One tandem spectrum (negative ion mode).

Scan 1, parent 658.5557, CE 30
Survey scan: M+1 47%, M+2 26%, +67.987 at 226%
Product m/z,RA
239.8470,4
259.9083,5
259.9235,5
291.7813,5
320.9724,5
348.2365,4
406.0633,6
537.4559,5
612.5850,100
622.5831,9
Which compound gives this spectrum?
Reads as inorganic or metal-containing ion. (p = 0.65). Observed at 12.7 min.

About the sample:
Sample origin: Helicoverpa armigera
Acquired on: Thermo Fusion Tribrid Orbitrap
Preparation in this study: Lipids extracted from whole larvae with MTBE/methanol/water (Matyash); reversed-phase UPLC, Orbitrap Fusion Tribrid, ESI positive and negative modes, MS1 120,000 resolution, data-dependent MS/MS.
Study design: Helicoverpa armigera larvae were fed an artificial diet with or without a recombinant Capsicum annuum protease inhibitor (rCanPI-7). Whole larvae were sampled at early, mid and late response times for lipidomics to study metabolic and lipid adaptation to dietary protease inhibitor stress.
Run details: medium: artificial diet; time: mid response (12-24 h); treatment: artificial diet (control); method: negative mode; material: whole larvae
Study: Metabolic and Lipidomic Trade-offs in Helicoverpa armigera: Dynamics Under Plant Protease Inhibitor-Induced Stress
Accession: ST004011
